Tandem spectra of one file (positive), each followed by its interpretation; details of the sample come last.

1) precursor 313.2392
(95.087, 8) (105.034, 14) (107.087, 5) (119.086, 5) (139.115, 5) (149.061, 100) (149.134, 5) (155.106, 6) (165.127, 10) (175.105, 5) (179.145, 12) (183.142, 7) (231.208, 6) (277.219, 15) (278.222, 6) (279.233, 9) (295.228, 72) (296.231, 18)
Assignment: Ion formula probably C18H33O4+. This ion alone may not settle the call. Some main peaks are unassigned, so the spectrum may be mixed. It comes off at 318 s.

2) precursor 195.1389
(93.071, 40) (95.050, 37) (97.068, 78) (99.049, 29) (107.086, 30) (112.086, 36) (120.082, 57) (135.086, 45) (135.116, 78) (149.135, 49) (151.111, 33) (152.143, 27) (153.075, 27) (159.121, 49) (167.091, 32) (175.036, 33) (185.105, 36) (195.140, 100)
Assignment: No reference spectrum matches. Formula: undetermined. Precursor loses C2H4O2 to 135.116. By mass alone: 151.111 C10H15O+, 135.116 C10H15+, 107.086 C8H11+. It comes off at 321 s.

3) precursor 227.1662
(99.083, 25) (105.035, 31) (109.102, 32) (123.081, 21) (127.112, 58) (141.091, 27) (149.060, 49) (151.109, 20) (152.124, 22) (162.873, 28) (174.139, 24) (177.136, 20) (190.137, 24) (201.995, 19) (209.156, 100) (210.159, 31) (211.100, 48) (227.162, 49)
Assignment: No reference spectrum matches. Formula: undetermined. Precursor loses H2O to 209.156. It comes off at 322 s.

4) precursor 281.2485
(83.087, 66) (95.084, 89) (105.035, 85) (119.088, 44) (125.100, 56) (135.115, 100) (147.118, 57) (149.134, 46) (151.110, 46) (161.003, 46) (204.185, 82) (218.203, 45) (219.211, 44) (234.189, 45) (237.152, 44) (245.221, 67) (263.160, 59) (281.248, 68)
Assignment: The ion is C18H33O2+. Some main peaks are unassigned, so the spectrum may be mixed. It comes off at 332 s.

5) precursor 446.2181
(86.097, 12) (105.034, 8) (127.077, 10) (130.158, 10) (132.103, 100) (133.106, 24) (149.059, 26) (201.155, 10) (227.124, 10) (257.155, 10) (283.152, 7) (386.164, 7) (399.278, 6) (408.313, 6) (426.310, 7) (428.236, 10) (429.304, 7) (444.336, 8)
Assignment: Ion formula probably C24H32NO7+. It comes off at 332 s.

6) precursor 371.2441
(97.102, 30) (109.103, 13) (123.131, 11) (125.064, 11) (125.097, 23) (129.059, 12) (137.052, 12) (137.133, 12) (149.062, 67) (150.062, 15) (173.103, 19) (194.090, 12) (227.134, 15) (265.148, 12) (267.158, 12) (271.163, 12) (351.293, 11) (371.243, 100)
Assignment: Ion formula probably C20H35O6+. A better scan would help confirm this. Some main peaks are unassigned, so the spectrum may be mixed. It comes off at 335 s.

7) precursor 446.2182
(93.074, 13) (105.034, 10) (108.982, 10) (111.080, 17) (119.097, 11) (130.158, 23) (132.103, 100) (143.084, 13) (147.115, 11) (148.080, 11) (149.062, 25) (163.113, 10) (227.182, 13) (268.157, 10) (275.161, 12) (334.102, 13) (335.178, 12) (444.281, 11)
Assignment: Ion formula probably C24H32NO7+. A better scan would help confirm this. It comes off at 338 s.

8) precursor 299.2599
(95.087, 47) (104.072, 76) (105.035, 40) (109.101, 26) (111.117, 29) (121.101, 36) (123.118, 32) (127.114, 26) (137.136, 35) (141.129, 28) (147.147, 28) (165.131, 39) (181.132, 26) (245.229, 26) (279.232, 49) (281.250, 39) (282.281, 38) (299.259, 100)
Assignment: The ion is C18H35O3+. A better scan would help confirm this. Some main peaks are unassigned, so the spectrum may be mixed. It comes off at 338 s.

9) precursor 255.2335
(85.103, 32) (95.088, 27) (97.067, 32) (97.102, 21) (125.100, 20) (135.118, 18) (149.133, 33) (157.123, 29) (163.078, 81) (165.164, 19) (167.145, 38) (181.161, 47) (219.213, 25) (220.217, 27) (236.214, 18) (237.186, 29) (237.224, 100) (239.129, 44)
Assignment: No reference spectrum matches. Formula: undetermined. It comes off at 343 s.

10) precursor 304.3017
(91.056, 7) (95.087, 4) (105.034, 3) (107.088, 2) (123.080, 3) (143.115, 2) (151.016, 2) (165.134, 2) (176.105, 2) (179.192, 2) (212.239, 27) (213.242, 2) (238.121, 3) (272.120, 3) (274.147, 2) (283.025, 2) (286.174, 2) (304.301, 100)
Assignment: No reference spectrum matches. Formula: undetermined. It comes off at 343 s.

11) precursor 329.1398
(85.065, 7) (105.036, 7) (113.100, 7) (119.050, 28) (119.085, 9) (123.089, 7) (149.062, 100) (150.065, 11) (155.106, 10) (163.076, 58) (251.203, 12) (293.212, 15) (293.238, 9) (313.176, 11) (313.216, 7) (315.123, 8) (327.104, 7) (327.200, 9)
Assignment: Ion formula probably C19H21O5+. Some main peaks are unassigned, so the spectrum may be mixed. It comes off at 348 s.

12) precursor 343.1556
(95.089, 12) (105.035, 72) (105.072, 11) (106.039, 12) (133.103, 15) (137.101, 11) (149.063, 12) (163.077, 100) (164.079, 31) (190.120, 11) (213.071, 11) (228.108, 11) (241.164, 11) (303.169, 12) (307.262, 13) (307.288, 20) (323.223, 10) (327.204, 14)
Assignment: Ion formula probably C20H23O5+. Some main peaks are unassigned, so the spectrum may be mixed. It comes off at 348 s.

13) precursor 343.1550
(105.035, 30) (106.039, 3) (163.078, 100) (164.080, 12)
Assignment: The ion is C20H23O5+. A better scan would help confirm this. Some main peaks are unassigned, so the spectrum may be mixed. It comes off at 354 s.

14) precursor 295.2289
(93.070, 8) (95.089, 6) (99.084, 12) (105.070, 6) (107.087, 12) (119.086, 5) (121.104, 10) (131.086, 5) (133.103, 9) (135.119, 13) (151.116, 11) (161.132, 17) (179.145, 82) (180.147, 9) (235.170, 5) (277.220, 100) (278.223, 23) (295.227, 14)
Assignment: Ion formula probably C18H31O3+. A better scan would help confirm this. It comes off at 366 s.

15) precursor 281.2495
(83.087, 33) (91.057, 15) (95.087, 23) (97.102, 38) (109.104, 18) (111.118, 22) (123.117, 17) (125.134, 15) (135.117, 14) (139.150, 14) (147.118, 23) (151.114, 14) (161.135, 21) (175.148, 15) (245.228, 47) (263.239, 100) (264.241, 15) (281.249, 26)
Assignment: Ion formula probably C18H33O2+. A better scan would help confirm this. It comes off at 370 s.

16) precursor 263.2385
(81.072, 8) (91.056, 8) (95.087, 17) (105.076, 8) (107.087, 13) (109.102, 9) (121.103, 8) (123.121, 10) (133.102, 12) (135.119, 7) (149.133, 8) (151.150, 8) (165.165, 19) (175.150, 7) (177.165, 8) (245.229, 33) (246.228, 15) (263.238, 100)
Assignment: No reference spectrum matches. Formula: undetermined. It comes off at 374 s.

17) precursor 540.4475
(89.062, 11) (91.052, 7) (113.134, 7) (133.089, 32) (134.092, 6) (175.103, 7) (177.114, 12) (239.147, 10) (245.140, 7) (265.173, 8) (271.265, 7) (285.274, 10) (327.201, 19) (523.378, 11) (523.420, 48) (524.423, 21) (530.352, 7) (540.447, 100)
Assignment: Ion formula probably C28H62NO8+. It comes off at 413 s.

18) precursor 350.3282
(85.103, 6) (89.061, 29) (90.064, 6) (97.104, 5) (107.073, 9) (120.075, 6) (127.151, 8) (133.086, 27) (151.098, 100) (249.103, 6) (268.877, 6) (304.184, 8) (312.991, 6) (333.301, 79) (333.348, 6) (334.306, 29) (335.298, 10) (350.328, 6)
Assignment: Ion formula probably C19H44NO4+. A better scan would help confirm this. It comes off at 419 s.

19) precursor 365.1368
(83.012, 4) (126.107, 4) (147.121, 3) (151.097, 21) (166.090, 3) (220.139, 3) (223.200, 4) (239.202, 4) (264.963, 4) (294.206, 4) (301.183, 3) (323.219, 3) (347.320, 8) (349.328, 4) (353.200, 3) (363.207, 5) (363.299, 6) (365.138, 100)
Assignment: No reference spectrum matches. Formula: undetermined. By mass alone: 83.012 C4H3O2+. It comes off at 429 s.

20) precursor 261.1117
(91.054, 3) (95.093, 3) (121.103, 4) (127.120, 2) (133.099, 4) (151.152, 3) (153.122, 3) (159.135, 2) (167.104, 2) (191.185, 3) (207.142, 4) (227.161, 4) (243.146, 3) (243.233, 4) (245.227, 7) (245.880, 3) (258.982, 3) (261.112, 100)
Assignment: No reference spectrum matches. Formula: undetermined. By mass alone: 91.054 C7H7+. Possible markers: 91.054 (benzyl or tropylium). It comes off at 441 s.

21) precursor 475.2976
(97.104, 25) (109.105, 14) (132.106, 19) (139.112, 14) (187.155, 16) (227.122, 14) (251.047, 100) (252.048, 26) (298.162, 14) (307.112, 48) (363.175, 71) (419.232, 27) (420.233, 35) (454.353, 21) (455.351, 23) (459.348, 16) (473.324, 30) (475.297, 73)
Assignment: C28H44O4P+; most likely C28H43O4P as [M+H]+. No structure assigned. It comes off at 444 s.

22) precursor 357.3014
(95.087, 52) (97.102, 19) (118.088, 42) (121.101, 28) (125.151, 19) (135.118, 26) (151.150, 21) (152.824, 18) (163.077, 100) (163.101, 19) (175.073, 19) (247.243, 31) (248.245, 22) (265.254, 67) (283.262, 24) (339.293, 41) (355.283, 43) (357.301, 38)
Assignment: The ion is C21H41O4+. It comes off at 445 s.

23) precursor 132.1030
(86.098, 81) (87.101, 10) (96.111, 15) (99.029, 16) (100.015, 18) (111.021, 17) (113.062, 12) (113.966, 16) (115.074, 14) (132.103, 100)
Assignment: The ion is C6H14NO2+. A better scan would help confirm this. It comes off at 449 s.

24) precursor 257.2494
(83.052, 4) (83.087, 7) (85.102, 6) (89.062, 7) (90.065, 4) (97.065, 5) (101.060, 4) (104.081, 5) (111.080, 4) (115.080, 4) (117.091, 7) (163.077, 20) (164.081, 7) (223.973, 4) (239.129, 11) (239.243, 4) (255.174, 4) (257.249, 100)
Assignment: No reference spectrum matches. Formula: undetermined. By mass alone: 117.091 C6H13O2+, 101.060 C5H9O2+, 85.102 C6H13+. It comes off at 461 s.

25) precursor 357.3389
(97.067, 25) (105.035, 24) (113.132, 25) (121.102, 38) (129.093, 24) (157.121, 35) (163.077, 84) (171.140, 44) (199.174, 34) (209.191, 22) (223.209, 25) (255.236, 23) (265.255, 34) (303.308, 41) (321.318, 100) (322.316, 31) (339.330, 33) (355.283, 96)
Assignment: Ion formula probably C22H45O3+. A better scan would help confirm this. Some main peaks are unassigned, so the spectrum may be mixed. It comes off at 461 s.

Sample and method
Source: Homo sapiens
Acquired on: maXis
Preparation in this study: Swab samples analyzed by LC-MS on a C18 column in positive mode, maXis instrument.
Method: C18 column, positive mode, maXis
Material: skin swab, nose
Title: Surferbiome London
Tags: surferbiome, american gut
